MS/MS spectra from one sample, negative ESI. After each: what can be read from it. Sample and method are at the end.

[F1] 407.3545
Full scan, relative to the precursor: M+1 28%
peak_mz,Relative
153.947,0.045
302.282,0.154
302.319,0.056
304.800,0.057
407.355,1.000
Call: Tentative composition C26H47O3-. RT 15.2 min. Energy setting: 40.

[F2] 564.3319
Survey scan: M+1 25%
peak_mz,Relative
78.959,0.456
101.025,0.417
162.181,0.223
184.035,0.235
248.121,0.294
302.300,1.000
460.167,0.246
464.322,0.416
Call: Tentative composition C27H51NO9P-. This scan alone may not settle the call. RT 15.2 min. Energy setting: 40.
Fragment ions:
  78.959 O3P-
  101.025 C4H5O3-

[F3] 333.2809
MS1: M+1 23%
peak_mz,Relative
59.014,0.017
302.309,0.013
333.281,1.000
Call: Tentative composition C22H37O2-. This scan alone may not settle the call. RT 15.2 min. Energy setting: 40.
Fragment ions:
  59.014 C2H3O2-
  333.281 precursor

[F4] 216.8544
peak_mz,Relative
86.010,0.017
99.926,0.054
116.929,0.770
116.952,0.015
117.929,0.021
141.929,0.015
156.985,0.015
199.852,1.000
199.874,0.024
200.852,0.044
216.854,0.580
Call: Likely inorganic or metal-containing ion. RT 15.3 min. Energy setting: 40.

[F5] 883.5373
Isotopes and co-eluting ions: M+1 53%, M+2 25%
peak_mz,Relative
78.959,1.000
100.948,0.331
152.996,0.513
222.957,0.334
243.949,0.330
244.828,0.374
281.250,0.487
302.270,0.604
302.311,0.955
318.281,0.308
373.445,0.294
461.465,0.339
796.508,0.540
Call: Tentative composition C47H80O13P-. This scan alone may not settle the call. RT 15.3 min. Energy setting: 40.

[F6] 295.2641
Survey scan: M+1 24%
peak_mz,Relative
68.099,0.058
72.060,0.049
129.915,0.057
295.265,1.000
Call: Tentative composition C19H35O2-. This scan alone may not settle the call. RT 15.3 min. Energy setting: 40.

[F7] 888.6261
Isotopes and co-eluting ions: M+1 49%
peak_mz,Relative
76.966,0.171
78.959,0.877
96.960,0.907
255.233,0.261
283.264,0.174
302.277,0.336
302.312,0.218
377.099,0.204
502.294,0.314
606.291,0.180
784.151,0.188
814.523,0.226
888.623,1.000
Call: Tentative composition C48H90NO11S-. This scan alone may not settle the call. RT 15.4 min. Energy setting: 40.

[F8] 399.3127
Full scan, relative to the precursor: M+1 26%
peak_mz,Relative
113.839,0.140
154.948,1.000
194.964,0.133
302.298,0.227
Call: Tentative composition C23H43O5-. Some main peaks are unassigned, so the spectrum may be mixed. RT 15.4 min. Energy setting: 40.

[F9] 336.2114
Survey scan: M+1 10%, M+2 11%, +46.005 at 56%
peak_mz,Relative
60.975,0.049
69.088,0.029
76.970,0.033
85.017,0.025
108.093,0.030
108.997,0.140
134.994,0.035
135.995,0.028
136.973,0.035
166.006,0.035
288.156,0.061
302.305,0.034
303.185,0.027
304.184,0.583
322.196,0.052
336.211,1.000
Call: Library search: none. Ranked ion formulas (unconfirmed): C19H31NO2P- (32% of fragment height). Mass differences fit CH4O to 304.184. RT 15.4 min. Energy setting: 40.

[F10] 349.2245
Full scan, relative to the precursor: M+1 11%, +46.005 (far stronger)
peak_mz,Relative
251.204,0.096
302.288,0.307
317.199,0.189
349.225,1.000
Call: Tentative composition C17H33O7-. This scan alone may not settle the call. RT 15.4 min. Energy setting: 40.

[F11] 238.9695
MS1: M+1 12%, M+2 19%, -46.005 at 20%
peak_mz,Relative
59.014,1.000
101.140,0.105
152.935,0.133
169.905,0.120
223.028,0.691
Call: Tentative composition C6H7O6S2-. Some main peaks are unassigned, so the spectrum may be mixed. RT 15.4 min. Energy setting: 40.

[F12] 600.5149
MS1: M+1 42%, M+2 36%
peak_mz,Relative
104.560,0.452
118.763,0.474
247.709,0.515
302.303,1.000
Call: Tentative composition C36H71ClNO3-. Another ion of the same compound would help confirm this. Some main peaks are unassigned, so the spectrum may be mixed. RT 15.5 min. Energy setting: 40.

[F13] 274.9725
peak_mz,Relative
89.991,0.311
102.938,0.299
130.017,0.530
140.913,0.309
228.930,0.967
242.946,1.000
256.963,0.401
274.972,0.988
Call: Likely inorganic or metal-containing ion. RT 15.5 min. Energy setting: 40.

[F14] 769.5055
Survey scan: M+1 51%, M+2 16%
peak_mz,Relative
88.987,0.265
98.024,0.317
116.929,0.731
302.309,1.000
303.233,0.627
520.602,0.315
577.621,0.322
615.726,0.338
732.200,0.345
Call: Tentative composition C42H74O10P-. Some main peaks are unassigned, so the spectrum may be mixed. RT 15.5 min. Energy setting: 40.

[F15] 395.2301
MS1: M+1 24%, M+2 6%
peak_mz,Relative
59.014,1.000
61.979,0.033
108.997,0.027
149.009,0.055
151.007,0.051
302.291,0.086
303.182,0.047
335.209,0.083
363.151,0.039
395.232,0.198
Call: Tentative composition C18H35O9-. Another ion of the same compound would help confirm this. RT 15.5 min. Energy setting: 40.
Fragment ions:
  59.014 C2H3O2-
  149.009 C4H5O6-
  303.182 C15H27O6- loss of C3H8O3
  335.209 C16H31O7- loss of C2H4O2
  395.232 precursor

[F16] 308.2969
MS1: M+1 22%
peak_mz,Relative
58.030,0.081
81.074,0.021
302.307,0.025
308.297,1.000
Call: Ion C20H38NO-, likely [M-H]- of C20H39NO; structure open. RT 15.5 min. Energy setting: 40.
Fragment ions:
  58.030 C2H4NO-
  308.297 precursor

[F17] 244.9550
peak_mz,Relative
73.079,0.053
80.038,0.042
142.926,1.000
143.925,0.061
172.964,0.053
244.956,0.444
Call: Likely inorganic or metal-containing ion. RT 15.6 min. Energy setting: 40.

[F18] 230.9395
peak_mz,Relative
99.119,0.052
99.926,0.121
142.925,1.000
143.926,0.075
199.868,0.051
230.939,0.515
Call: Likely inorganic or metal-containing ion. The spectrum may be mixed. RT 15.6 min. Energy setting: 40.

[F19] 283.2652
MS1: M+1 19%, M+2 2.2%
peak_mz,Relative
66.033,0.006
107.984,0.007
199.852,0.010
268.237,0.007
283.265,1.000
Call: Composition C18H35O2-; not identified further. Possibly formed in the source. RT 15.6 min. Energy setting: 40.

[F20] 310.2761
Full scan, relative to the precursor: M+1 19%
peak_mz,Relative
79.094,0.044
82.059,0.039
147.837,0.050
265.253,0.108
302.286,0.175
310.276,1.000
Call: Tentative composition C19H36NO2-. RT 15.6 min. Energy setting: 40.

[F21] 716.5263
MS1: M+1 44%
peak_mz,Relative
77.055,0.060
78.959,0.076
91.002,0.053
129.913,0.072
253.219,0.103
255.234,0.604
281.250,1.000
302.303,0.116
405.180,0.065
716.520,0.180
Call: A weak lead: PE 34:1, C39H76NO8P, [M-H]-. RT 15.6 min. Energy setting: 40.
Fragment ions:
  78.959 O3P-
  255.234 C16H31O2-
  281.250 C18H33O2-
  716.520 precursor

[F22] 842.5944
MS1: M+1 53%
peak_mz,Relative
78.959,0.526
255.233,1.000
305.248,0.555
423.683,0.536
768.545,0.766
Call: Composition C46H85NO10P-; not identified further. RT 15.7 min. Energy setting: 40.

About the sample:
Source: Mus musculus
Instrument: Thermo Q Exactive HF hybrid Orbitrap
Preparation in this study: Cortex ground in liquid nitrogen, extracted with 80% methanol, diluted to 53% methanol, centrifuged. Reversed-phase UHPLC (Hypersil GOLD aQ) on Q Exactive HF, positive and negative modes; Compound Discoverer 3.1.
Sample: material: anterior cingulate cortex; genotype: Shank3b knockout; treatment: KO; chromatography: Reversed phase; Thermo Hypersil GOLD aQ (100 x 2.1mm,1.9um); sample source: Anterior Cingulate Cortex
Project: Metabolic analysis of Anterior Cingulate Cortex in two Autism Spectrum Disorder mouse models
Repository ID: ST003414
